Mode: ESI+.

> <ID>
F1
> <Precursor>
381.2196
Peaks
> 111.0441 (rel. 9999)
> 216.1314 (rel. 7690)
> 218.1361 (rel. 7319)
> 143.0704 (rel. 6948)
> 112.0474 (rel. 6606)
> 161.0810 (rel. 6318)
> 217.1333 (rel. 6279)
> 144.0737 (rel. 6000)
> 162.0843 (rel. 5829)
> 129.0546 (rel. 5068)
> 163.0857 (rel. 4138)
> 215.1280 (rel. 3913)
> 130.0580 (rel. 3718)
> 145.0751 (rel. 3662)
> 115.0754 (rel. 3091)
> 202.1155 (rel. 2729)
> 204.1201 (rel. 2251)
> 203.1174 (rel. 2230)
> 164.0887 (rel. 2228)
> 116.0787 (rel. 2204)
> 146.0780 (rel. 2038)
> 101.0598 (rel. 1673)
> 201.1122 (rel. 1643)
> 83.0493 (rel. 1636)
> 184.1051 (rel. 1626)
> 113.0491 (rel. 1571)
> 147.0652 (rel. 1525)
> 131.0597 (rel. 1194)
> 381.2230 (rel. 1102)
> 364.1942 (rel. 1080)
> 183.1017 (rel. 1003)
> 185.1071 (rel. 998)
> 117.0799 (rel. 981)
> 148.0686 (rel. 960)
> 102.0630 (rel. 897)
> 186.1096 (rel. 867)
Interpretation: Neutral losses: NH3 to 364.1942. Small ions: 161.0810 C7H13O4+, 143.0704 C7H11O3+, 111.0441 C6H7O2+. RT 484 s.

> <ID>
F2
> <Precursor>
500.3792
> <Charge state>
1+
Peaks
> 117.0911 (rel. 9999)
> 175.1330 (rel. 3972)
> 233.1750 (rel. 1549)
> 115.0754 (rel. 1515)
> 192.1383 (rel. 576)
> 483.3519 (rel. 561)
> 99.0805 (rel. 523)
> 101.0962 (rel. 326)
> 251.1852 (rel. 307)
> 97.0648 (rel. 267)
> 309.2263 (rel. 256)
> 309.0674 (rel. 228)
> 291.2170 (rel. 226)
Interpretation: [M+NH4]+ of C24H50O9, probably PPG (8), CC(O)COC(C)COC(C)COC(C)COC(C)COC(C)COC(C)COC(C)CO. RT 476 s.
Structure candidates for C24H50O9 [M+NH4]+, most likely first: PPG (8), CC(O)COC(C)COC(C)COC(C)COC(C)COC(C)COC(C)COC(C)CO (0.76); OCCCOCCCOCCCOCCCOCCCOCCCOCCCOCCCO (0.05); CC(O)COC(C)COC(C)COC(C)COCC(C)OCC(C)OCC(C)OCC(C)O (0.04); not listed (0.15)

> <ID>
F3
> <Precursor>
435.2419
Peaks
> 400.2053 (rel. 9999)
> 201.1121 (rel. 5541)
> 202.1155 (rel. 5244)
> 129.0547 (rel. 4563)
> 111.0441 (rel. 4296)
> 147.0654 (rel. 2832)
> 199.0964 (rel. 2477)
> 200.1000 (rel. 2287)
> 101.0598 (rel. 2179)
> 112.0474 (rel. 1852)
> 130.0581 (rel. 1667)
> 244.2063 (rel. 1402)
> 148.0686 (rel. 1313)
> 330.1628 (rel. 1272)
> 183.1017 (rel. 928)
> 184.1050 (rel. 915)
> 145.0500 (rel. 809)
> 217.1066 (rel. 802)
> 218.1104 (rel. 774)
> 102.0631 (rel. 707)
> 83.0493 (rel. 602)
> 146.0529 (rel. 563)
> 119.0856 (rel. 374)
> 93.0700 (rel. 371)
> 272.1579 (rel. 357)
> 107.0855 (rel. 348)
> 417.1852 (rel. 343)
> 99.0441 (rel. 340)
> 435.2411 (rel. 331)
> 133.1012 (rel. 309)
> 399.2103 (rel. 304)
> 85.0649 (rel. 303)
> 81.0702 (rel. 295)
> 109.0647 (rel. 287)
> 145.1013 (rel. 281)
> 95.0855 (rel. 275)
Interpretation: Tentative composition C20H36NO9+. The selected precursor is its M+1 isotope peak. RT 474 s.

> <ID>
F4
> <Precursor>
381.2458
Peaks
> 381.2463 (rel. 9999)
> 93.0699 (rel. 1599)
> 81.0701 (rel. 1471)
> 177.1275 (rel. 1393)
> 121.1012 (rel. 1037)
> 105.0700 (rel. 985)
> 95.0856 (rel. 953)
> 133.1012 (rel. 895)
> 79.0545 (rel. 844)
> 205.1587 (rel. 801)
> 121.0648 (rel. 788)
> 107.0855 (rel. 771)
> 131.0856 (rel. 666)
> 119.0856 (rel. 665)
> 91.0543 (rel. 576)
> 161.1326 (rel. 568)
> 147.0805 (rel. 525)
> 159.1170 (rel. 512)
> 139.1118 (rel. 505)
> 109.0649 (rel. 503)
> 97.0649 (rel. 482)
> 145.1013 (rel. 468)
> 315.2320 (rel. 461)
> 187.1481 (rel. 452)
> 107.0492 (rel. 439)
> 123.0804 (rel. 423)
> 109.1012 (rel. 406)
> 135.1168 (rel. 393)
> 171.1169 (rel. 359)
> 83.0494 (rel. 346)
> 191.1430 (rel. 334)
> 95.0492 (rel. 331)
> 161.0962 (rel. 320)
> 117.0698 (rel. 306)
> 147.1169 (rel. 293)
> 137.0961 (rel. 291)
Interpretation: Tentative formulas, best first: C22H37O3S+ (score 0.56, explains 100%). Small ions: 121.1012 C9H13+, 93.0699 C7H9+, 81.0701 C6H9+. RT 477 s.

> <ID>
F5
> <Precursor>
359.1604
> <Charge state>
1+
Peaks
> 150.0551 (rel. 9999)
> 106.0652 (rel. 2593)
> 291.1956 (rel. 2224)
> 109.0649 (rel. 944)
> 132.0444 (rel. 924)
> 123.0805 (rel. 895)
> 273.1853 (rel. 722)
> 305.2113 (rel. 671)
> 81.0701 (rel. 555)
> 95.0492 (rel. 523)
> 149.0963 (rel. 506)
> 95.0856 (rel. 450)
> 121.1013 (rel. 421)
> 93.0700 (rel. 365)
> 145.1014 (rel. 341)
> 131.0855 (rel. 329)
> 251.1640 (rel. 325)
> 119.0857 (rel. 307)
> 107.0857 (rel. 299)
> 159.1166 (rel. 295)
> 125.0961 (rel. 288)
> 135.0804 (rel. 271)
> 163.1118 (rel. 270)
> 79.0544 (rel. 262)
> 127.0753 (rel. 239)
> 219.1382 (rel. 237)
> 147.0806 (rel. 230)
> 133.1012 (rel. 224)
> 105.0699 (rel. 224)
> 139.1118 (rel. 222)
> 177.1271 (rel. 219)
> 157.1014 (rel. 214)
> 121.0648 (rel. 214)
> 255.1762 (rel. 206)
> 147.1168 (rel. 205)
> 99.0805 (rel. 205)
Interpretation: Likely formula C19H22N2O5 ([M+H]+, ion C19H23N2O5+). RT 471 s.

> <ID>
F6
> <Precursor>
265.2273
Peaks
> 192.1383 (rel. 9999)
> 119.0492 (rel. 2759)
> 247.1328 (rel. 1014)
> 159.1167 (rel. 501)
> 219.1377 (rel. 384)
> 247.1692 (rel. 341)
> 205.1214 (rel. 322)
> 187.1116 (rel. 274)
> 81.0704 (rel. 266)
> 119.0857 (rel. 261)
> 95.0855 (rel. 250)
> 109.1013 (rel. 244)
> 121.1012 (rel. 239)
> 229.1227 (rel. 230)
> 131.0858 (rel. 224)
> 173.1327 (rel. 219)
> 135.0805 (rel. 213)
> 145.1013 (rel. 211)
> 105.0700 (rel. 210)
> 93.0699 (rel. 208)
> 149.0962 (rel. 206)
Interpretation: Tentative composition C16H29N2O+. The call may need more than this one scan. RT 476 s.

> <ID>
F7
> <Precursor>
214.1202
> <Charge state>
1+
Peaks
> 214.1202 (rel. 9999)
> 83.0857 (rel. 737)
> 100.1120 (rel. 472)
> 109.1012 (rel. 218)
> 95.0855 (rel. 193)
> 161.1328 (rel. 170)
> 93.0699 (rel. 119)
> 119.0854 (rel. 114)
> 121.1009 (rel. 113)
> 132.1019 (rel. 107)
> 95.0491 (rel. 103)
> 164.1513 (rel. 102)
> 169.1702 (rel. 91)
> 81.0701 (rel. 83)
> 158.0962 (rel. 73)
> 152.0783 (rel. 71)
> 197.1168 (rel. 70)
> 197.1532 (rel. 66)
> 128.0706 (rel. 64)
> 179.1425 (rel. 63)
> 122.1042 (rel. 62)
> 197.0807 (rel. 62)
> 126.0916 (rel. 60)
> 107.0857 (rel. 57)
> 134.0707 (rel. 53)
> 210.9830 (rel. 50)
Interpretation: Tentative composition C12H17NNaO+. This scan alone may not settle the call. RT 477 s.

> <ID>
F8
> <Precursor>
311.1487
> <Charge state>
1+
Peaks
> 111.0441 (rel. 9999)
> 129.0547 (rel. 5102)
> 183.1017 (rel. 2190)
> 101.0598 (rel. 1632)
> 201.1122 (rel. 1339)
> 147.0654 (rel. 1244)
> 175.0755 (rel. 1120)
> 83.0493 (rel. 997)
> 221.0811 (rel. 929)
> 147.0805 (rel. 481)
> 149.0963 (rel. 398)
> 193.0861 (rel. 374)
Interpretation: Likely formula C16H22O6 ([M+H]+, ion C16H23O6+). This scan alone may not settle the call. RT 485 s.
Structure candidates for C16H22O6 [M+H]+, most likely first: COC(=O)CCc1oc(CCCC(C)=O)c(C)c1C(=O)OC (0.14); trimethyl 6,7-dimethylidenecyclooctane-1,1,4-tricarboxylate, C=C1CC(C(=O)OC)CCC(C(=O)OC)(C(=O)OC)CC1=C (0.03); not listed (0.83)

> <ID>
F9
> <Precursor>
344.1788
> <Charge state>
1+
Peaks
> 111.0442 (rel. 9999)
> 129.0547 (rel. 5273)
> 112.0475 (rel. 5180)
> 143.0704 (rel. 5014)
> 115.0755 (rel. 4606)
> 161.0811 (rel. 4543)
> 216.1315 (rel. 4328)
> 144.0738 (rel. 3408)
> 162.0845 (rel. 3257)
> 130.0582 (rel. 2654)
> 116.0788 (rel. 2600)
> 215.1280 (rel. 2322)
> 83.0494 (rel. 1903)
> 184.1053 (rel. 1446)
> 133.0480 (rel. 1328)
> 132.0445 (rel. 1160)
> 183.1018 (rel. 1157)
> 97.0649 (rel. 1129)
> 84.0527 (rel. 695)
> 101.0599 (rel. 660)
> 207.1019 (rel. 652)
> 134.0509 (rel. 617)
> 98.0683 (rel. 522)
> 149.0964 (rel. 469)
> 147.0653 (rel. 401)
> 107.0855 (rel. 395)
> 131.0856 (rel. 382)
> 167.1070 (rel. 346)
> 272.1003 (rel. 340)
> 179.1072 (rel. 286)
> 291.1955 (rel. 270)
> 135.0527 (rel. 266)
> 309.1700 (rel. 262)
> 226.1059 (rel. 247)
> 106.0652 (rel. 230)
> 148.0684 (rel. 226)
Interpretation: Ion formula C17H27O7+; adduct and structure open. The selected precursor is its M+1 isotope peak. RT 486 s.

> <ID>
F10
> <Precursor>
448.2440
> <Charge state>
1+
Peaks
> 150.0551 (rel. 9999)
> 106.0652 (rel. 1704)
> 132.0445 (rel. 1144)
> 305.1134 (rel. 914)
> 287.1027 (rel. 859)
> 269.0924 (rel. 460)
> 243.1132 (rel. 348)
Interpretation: Tentative composition C23H34N3O6+. RT 476 s.
Structure candidates for C23H30N2O6 [M+NH4]+, most likely first: O=C(Nc1ccc(Cc2ccc(NC(=O)OCCCCO)cc2)cc1)OCCCCO (0.14); not listed (0.86)

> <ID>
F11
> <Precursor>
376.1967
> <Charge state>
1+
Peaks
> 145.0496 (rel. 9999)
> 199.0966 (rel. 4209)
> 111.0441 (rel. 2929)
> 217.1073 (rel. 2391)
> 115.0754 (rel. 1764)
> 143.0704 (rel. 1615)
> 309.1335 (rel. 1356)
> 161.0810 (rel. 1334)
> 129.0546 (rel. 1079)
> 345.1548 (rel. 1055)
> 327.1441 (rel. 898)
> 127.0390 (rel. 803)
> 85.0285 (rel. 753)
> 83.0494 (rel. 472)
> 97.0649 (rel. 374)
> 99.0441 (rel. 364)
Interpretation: Likely formula C17H26O8 ([M+NH4]+, ion C17H30NO8+). RT 475 s.

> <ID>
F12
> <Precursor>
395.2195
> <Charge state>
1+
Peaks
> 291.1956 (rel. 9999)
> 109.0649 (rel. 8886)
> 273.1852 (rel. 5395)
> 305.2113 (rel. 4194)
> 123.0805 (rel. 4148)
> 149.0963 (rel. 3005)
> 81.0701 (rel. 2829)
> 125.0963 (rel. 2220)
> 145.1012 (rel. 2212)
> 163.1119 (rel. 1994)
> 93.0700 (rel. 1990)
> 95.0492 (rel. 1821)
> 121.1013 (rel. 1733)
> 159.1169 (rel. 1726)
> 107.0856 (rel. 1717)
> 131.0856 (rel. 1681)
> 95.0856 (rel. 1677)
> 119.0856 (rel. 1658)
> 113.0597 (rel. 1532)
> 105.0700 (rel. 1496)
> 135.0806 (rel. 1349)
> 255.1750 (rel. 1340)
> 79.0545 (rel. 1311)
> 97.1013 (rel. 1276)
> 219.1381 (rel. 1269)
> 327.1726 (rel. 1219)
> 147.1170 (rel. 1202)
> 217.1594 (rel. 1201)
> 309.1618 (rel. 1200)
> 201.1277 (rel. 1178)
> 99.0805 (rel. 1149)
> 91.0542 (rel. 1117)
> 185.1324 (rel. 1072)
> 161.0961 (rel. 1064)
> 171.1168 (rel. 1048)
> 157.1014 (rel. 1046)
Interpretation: Tentative formulas, best first: C23H32NaO4+ (score 0.11, explains 100%). Small ions: 149.0963 C10H13O+, 123.0805 C8H11O+, 109.0649 C7H9O+. RT 475 s.

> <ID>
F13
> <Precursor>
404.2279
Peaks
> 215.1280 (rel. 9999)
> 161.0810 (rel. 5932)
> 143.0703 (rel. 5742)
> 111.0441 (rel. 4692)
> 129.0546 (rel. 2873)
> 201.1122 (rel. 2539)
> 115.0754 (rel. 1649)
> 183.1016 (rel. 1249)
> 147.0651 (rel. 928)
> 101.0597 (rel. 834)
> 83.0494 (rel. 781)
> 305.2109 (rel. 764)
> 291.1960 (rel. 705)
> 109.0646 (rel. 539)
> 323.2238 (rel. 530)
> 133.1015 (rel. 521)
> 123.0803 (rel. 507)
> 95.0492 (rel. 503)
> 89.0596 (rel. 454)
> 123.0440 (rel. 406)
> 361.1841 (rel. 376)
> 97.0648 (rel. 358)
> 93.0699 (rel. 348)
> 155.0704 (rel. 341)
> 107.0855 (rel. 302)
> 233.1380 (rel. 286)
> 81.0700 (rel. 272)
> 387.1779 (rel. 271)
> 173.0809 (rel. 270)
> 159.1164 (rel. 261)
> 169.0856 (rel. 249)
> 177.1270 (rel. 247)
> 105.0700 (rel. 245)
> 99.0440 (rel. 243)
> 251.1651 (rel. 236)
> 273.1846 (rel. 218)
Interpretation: Tentative composition C19H34NO8+. Another ion of the same compound would help confirm this. RT 484 s.

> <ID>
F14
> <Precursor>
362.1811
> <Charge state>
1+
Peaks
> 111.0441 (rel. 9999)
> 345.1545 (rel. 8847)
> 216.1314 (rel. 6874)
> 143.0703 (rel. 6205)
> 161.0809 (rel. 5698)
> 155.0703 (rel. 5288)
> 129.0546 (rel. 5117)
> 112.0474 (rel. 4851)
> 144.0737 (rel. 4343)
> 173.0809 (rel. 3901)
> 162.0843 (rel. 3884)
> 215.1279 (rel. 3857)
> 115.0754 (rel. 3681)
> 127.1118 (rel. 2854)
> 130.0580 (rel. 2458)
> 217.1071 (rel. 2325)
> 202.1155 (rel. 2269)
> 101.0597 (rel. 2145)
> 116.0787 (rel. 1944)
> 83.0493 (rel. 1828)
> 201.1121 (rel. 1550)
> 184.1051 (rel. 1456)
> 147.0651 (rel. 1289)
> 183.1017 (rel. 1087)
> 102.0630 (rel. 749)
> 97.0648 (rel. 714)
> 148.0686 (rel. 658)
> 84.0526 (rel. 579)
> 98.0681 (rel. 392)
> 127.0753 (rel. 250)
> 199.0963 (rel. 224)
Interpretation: [M+NH4]+ of C16H24O8; a weak lead is 1,4,11,14-tetraoxacycloicosane-5,10,15,20-tetrone, O=C1CCCCC(=O)OCCOC(=O)CCCCC(=O)OCCO1 or something close to it. RT 481 s.

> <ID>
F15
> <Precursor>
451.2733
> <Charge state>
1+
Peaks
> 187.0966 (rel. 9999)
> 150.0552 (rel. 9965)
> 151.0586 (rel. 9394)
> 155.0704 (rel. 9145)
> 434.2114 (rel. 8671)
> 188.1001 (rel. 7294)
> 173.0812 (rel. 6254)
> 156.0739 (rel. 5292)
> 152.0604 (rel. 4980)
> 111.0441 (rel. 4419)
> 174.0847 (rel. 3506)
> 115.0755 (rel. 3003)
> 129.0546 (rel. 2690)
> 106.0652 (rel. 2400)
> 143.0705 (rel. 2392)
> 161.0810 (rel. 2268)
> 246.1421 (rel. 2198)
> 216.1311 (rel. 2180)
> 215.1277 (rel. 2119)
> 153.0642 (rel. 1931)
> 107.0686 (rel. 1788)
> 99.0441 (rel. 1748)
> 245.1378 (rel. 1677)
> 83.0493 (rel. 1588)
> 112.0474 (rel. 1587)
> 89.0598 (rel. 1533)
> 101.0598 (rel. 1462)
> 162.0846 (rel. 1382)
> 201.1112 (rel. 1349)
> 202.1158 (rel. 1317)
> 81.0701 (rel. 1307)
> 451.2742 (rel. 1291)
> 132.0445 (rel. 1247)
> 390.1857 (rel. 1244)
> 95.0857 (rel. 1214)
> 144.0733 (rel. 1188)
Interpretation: Tentative composition C21H40NO9+. The selected precursor is its M+1 isotope peak. RT 472 s.

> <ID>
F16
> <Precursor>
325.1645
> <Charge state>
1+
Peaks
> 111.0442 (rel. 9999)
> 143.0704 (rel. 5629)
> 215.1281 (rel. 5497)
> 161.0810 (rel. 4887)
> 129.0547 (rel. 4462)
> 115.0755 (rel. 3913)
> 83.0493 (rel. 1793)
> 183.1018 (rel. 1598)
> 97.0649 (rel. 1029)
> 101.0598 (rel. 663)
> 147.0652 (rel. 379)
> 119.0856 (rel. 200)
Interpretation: Tentative composition C17H25O6+. RT 485 s.

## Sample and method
Source given for the study: environmental samples
MS platform: Q Exactive
Study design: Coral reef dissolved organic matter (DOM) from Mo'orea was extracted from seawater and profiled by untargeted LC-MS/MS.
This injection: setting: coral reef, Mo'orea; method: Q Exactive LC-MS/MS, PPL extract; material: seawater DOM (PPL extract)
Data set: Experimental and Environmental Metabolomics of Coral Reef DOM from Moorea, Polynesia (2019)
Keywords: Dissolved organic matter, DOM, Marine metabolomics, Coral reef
